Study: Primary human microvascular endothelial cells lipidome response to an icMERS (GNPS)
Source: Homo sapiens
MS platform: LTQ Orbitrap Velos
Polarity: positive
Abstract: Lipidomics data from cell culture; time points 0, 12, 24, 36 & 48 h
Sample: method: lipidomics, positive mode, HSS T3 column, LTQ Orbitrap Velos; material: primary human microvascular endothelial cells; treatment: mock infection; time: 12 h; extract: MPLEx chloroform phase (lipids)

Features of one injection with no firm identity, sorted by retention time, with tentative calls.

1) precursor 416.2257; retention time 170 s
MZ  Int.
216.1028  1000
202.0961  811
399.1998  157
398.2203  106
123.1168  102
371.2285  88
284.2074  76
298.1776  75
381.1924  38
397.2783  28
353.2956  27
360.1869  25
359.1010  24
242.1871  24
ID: Low-mass fragments fit 123.1168 C9H15+. No confident formula. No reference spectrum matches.

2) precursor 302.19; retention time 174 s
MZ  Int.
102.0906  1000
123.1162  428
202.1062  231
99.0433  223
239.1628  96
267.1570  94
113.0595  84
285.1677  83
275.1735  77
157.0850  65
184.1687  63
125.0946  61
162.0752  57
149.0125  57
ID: Low-mass fragments fit 123.1162 C9H15+, 113.0595 C6H9O2+. No confident formula. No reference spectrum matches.

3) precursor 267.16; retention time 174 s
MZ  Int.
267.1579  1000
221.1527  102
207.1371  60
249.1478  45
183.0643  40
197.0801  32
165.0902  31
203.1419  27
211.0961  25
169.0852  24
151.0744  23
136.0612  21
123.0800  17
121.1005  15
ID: Low-mass fragments fit 123.0800 C8H11O+, 121.1005 C9H13+. No confident formula. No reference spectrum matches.

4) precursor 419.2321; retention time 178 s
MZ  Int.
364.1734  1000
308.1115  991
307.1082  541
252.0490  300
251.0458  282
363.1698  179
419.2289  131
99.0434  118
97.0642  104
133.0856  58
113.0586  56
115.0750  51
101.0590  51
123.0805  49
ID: Low-mass fragments fit 133.0856 C6H13O3+, 115.0750 C6H11O2+, 97.0642 C6H9O+. No confident formula. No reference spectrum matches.

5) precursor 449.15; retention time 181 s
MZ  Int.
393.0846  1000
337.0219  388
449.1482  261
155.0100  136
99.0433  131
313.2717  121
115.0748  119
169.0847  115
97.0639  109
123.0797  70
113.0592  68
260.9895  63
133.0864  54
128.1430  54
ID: Low-mass fragments fit 128.1430 C8H18N+, 115.0748 C6H11O2+, 113.0592 C6H9O2+. No confident formula. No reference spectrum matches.

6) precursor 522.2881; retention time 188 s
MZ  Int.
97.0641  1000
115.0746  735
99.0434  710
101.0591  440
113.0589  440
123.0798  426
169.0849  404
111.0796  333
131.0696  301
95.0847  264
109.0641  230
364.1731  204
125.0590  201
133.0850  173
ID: Low-mass fragments fit 131.0696 C6H11O3+, 123.0798 C8H11O+, 95.0847 C7H11+. No confident formula. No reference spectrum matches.

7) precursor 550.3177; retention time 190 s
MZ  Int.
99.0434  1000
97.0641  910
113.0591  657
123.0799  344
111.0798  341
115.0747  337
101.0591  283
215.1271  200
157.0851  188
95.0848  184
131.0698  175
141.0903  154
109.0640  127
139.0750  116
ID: Low-mass fragments fit 157.0851 C8H13O3+, 141.0903 C8H13O2+, 131.0698 C6H11O3+, 123.0799 C8H11O+, 115.0747 C6H11O2+, 113.0591 C6H9O2+, 95.0848 C7H11+. No confident formula. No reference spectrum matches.

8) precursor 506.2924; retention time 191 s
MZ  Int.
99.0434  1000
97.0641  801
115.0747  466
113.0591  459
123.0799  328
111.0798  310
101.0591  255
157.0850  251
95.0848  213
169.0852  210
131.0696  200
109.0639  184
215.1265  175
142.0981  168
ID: Low-mass fragments fit 131.0696 C6H11O3+, 123.0799 C8H11O+, 115.0747 C6H11O2+, 113.0591 C6H9O2+, 95.0848 C7H11+. No confident formula. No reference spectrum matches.

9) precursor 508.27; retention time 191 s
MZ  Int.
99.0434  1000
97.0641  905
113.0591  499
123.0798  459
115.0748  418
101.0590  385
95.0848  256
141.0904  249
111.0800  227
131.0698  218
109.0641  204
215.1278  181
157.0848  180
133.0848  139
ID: Low-mass fragments fit 141.0904 C8H13O2+, 131.0698 C6H11O3+, 123.0798 C8H11O+, 115.0748 C6H11O2+, 113.0591 C6H9O2+, 111.0800 C7H11O+, 95.0848 C7H11+. No confident formula. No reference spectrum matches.

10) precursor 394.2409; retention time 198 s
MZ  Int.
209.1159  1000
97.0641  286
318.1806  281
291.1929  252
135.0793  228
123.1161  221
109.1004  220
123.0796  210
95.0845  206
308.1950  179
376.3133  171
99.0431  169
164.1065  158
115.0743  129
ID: Low-mass fragments fit 164.1065 C10H14NO+, 123.1161 C9H15+, 109.1004 C8H13+, 95.0845 C7H11+. No confident formula. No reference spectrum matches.

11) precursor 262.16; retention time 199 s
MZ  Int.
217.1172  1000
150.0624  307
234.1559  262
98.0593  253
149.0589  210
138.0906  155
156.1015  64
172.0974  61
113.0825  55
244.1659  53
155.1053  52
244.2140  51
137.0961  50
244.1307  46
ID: No confident formula. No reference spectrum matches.

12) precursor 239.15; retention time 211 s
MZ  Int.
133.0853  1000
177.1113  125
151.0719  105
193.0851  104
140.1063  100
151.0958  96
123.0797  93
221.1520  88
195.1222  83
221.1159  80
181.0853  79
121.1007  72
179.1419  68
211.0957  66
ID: Low-mass fragments fit 140.1063 C8H14NO+, 133.0853 C6H13O3+, 121.1007 C9H13+. No confident formula. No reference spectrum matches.

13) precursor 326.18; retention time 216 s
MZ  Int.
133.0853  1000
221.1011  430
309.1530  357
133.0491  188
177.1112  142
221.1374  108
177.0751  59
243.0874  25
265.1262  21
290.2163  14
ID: Low-mass fragments fit 133.0853 C6H13O3+. No confident formula. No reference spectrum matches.

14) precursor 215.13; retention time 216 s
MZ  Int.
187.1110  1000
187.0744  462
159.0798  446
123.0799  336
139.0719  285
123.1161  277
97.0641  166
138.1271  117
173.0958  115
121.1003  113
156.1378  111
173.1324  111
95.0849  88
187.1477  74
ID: Low-mass fragments fit 173.1324 C13H17+, 138.1271 C9H16N+, 123.1161 C9H15+, 121.1003 C9H13+, 95.0849 C7H11+. No confident formula. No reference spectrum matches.

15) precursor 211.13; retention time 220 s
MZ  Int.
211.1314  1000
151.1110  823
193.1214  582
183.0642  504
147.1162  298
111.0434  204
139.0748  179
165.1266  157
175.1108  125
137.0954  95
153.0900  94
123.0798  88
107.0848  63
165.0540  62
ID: Low-mass fragments fit 137.0954 C9H13O+. No confident formula. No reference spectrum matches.

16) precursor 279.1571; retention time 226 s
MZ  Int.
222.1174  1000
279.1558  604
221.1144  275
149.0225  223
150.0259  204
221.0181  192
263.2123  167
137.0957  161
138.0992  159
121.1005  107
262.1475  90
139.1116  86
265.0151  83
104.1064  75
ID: Low-mass fragments fit 139.1116 C9H15O+, 137.0957 C9H13O+, 121.1005 C9H13+, 104.1064 C5H14NO+. No confident formula. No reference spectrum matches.

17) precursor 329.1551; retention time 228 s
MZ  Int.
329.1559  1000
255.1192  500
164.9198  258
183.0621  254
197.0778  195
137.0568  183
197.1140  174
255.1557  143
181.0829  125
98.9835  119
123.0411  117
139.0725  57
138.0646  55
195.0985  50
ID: Low-mass fragments fit 138.0646 C6H8N3O+. No confident formula. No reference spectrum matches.

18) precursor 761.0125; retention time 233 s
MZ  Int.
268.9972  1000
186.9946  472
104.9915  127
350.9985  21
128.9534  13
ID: Reads as salt cluster ion (C18H27O18Na10+).

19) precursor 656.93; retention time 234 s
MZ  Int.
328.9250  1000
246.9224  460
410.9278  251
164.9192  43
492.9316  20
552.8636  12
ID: Reads as inorganic or metal-containing ion.

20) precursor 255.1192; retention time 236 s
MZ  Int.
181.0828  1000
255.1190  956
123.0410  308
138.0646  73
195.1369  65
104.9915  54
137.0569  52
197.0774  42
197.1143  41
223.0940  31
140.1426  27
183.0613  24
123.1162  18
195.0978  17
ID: No confident formula. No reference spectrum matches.

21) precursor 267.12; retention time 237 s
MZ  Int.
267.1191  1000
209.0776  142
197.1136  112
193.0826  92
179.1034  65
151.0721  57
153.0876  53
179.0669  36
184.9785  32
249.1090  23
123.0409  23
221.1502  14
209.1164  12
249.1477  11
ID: No confident formula. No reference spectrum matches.

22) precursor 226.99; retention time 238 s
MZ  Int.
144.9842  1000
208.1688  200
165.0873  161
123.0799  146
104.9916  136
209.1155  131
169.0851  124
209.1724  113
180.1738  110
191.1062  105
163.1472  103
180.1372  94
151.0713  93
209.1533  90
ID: No confident formula. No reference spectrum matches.

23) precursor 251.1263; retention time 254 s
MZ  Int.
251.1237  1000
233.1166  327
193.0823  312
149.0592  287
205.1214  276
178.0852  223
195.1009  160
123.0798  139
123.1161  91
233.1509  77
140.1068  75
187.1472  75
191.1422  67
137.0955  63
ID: Low-mass fragments fit 140.1068 C8H14NO+, 137.0955 C9H13O+, 123.1161 C9H15+, 123.0798 C8H11O+. No confident formula. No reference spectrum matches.

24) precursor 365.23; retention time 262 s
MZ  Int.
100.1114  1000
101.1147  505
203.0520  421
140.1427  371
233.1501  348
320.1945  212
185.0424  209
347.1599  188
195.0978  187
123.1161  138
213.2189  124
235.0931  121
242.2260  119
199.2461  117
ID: Low-mass fragments fit 140.1427 C9H18N+, 123.1161 C9H15+, 100.1114 C6H14N+. No confident formula. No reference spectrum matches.

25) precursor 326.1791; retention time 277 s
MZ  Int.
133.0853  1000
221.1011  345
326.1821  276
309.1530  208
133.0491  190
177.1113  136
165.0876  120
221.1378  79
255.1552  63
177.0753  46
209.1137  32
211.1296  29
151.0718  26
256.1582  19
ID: Low-mass fragments fit 133.0853 C6H13O3+. No confident formula. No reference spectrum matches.

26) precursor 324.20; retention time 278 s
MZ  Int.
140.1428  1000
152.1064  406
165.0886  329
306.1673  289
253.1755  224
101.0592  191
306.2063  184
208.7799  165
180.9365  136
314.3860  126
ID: Low-mass fragments fit 152.1064 C9H14NO+, 140.1428 C9H18N+, 101.0592 C5H9O2+. No confident formula. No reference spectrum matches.

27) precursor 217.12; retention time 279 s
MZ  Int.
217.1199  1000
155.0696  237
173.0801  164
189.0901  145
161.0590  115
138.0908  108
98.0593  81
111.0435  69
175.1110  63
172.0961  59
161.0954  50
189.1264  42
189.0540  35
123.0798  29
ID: Low-mass fragments fit 123.0798 C8H11O+, 111.0435 C6H7O2+. No confident formula. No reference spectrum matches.

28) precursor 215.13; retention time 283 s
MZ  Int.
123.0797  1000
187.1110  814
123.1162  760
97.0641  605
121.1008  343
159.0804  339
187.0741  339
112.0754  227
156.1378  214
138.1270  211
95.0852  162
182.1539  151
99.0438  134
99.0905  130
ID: Low-mass fragments fit 138.1270 C9H16N+, 123.1162 C9H15+, 121.1008 C9H13+, 99.0905 C5H11N2+, 95.0852 C7H11+. No confident formula. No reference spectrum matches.

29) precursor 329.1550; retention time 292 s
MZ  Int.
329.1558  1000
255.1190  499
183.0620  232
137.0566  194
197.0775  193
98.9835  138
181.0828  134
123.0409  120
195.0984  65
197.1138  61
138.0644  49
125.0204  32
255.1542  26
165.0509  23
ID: No confident formula. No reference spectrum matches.
